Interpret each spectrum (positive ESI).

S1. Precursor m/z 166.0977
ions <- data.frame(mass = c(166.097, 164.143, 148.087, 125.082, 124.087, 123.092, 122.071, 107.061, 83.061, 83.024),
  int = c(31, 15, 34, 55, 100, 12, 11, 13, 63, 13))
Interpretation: Ion C8H12N3O+, likely [M+H]+ of C8H11N3O; structure open. RT = 282 s.
Candidates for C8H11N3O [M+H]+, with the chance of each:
  N-(2,5-dimethylpyrimidin-4-yl)acetamide, CC(=O)Nc1nc(C)ncc1C (in silico) (0.09)
  CC(=O)Nc1cnc(C)nc1C (in silico) (0.04)
  CC(=O)Nc1nc(C)cnc1C (in silico) (0.04)
  not listed (0.83)

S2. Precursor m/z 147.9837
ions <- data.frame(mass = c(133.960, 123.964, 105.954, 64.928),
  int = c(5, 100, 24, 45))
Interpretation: Likely inorganic or metal-containing ion. RT = 285 s

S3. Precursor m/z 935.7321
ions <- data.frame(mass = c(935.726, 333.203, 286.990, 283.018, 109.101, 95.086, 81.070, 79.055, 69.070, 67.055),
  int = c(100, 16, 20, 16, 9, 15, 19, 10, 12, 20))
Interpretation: Small ions: 109.101 C8H13+, 95.086 C7H11+, 81.070 C6H9+, 79.055 C6H7+, 69.070 C5H9+, 67.055 C5H7+. RT = 285 s

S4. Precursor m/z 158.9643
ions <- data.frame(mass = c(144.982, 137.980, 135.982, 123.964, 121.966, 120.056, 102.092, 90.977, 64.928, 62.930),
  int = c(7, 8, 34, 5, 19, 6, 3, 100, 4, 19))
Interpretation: Likely inorganic or metal-containing ion. RT = 286 s

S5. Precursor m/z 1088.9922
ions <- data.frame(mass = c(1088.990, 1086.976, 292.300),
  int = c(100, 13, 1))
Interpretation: The ion is C70H131NNaO5+. This ion alone may not settle the call. RT = 288 s

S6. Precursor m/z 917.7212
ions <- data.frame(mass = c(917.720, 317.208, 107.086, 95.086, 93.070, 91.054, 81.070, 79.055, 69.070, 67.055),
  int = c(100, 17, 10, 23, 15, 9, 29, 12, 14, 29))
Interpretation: Ion C57H98NaO7+, likely [M+Na]+ of C57H98O7; structure open. RT = 289 s

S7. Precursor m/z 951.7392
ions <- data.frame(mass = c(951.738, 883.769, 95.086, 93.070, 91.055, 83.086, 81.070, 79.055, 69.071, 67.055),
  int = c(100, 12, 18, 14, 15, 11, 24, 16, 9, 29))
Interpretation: Ion formula probably C61H100NaO6+. RT = 290 s

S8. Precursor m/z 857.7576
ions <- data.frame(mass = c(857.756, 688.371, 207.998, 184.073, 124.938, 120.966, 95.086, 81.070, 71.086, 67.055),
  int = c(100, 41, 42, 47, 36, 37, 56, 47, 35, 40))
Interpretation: Small ions: 95.086 C7H11+, 81.070 C6H9+, 71.086 C5H11+, 67.055 C5H7+. RT = 290 s

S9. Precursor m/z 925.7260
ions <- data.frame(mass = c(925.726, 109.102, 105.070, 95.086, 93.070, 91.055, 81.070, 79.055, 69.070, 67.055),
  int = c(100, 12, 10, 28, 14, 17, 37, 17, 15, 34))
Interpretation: Ion formula probably C59H98NaO6+. RT = 291 s

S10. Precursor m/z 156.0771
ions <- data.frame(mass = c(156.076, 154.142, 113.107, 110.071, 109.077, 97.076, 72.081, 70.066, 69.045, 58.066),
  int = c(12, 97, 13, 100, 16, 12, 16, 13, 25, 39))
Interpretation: Peaks explained: 110.071 C5H8N3+, 69.045 C3H5N2+, 58.066 C3H8N+. Tentatively histidine, NC(Cc1c[nH]cn1)C(=O)O (C6H9N3O2, [M+H]+). RT = 292 s.
Candidates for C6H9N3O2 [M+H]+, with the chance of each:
  histidine, NC(Cc1c[nH]cn1)C(=O)O (0.53)
  not listed (0.47)

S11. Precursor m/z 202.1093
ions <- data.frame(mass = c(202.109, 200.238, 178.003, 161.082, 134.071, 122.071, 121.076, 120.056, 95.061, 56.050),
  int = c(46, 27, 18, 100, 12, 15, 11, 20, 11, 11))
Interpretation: The ion is C10H12N5+. This scan alone may not settle the call. RT = 293 s

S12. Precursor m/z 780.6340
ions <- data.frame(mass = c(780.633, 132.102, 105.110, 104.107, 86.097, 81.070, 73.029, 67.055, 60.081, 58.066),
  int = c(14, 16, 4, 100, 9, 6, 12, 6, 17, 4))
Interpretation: Ion C46H86NO8+, likely [M]+ of C46H86NO8; structure open. This scan alone may not settle the call. RT = 294 s

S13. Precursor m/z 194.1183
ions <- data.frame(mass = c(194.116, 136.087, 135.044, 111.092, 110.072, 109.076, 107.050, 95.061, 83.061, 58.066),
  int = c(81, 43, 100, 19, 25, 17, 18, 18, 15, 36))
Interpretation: Mass differences fit C3H9N to 135.044. Small ions: 107.050 C7H7O+, 58.066 C3H8N+. RT = 294 s

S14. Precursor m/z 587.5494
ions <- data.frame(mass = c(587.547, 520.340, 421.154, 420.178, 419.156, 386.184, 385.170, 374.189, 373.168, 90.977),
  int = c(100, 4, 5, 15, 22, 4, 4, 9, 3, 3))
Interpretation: Ion formula probably C36H72N2NaO2+. This ion alone may not settle the call. RT = 294 s

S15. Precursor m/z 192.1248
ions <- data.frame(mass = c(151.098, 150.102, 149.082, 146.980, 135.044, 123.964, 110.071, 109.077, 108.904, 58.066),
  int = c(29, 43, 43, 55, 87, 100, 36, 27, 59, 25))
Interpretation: Ion formula probably C9H14N5+. This scan alone may not settle the call. RT = 295 s

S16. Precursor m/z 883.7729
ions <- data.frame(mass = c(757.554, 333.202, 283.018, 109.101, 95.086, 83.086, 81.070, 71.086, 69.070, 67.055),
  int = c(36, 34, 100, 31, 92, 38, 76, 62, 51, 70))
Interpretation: Small ions: 109.101 C8H13+, 95.086 C7H11+, 83.086 C6H11+, 81.070 C6H9+, 71.086 C5H11+, 69.070 C5H9+, 67.055 C5H7+. RT = 295 s

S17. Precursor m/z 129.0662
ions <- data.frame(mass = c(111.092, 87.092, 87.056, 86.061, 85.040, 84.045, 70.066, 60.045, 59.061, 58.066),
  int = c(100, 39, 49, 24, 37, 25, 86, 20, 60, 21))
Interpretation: Ion formula probably C5H9N2O2+. RT = 295 s

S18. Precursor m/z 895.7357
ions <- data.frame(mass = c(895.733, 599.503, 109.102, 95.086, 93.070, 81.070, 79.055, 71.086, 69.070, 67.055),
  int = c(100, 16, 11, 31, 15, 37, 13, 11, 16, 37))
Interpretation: Ion formula probably C55H100NaO7+. RT = 296 s

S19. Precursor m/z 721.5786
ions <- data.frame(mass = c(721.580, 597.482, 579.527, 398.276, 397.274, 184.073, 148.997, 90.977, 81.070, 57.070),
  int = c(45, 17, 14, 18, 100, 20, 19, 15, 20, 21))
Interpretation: Ion formula probably C42H82NaO5S+. This ion alone may not settle the call. RT = 298 s

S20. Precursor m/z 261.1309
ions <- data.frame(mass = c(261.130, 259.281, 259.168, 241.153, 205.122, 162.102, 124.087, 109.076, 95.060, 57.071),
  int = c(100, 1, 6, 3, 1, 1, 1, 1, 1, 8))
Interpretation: Small ions: 124.087 C6H10N3+, 109.076 C6H9N2+, 95.060 C5H7N2+, 57.071 C4H9+. RT = 300 s

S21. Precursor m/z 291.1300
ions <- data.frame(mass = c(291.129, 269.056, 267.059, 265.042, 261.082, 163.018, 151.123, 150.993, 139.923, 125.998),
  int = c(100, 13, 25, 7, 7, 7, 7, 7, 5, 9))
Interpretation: The ion is C20H20P+. RT = 300 s

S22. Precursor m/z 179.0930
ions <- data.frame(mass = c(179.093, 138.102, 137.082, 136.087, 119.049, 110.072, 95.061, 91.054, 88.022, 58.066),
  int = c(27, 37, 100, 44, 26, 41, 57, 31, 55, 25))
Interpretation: Ion formula probably C8H11N4O+. RT = 301 s

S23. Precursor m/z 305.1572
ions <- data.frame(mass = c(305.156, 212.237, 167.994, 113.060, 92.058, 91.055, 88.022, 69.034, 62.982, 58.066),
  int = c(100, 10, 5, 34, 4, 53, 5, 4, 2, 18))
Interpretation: Small ions: 113.060 C6H9O2+, 91.055 C7H7+, 69.034 C4H5O+, 58.066 C3H8N+. Commonly read as 91.055 (benzyl or tropylium), though other structures fit. RT = 302 s

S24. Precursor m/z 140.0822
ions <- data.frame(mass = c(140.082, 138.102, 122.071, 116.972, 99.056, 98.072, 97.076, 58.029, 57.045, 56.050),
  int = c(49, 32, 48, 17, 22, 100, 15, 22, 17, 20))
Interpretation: Ion C6H10N3O+, likely [M+H]+ of C6H9N3O; structure open. RT = 303 s

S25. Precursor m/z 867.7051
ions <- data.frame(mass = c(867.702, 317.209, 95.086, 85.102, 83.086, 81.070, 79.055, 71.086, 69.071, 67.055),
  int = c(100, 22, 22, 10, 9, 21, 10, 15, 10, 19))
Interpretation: Peaks explained: 317.209 C18H30NaO3+, 95.086 C7H11+. Ion formula probably C53H96NaO7+. RT = 303 s

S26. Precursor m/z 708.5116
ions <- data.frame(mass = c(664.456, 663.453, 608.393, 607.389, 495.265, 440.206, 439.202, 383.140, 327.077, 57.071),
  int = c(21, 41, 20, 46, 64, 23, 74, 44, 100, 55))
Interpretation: Mass differences fit C2H7N to 663.453. Small ions: 57.071 C4H9+. RT = 303 s

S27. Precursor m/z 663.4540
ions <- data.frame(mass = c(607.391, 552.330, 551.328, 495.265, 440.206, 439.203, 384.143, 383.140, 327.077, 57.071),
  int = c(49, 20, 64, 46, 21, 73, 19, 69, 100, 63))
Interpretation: Mass differences fit C4H8 to 607.391. Small ions: 57.071 C4H9+. RT = 304 s

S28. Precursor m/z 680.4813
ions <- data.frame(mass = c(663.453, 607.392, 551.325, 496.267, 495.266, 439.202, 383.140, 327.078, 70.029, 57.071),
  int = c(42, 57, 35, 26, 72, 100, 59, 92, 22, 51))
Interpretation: Ion formula probably C42H67NO4P+. Likely class: Organic phosphoric acids and derivatives. RT = 305 s

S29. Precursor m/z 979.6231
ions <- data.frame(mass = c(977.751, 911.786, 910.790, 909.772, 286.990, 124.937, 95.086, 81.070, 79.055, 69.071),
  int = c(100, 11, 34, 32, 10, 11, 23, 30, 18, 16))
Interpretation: Small ions: 95.086 C7H11+, 81.070 C6H9+, 79.055 C6H7+, 69.071 C5H9+. RT = 306 s

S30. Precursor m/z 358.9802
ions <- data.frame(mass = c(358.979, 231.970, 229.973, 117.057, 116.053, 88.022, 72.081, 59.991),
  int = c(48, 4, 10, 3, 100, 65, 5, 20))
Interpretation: Probably not a sample metabolite as such: aluminium adduct ion, AlC15H8O7S+. RT = 306 s

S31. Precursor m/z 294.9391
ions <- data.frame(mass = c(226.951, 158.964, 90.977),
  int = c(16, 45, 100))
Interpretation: Likely inorganic or metal-containing ion. RT = 306 s

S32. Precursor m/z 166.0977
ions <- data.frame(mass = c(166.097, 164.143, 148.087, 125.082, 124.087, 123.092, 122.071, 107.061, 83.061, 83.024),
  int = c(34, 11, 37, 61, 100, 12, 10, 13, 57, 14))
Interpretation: Ion C8H12N3O+, likely [M+H]+ of C8H11N3O; structure open. RT = 307 s.
Candidates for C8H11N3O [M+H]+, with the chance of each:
  N-(2,5-dimethylpyrimidin-4-yl)acetamide, CC(=O)Nc1nc(C)ncc1C (in silico) (0.09)
  CC(=O)Nc1cnc(C)nc1C (in silico) (0.04)
  CC(=O)Nc1nc(C)cnc1C (in silico) (0.04)
  not listed (0.83)

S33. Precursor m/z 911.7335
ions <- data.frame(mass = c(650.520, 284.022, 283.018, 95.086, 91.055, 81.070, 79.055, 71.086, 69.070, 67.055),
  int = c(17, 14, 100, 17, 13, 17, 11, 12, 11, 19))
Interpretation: Ion formula probably C55H100NaO8+. This scan alone may not settle the call. RT = 307 s

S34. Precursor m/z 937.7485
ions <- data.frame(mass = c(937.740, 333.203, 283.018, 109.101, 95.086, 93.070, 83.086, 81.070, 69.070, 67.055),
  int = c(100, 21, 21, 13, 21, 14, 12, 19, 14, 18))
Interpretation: Small ions: 109.101 C8H13+, 95.086 C7H11+, 93.070 C7H9+, 83.086 C6H11+, 81.070 C6H9+, 69.070 C5H9+, 67.055 C5H7+. RT = 307 s

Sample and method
Acquired on: Q Exactive Plus
Run type: blank
Method: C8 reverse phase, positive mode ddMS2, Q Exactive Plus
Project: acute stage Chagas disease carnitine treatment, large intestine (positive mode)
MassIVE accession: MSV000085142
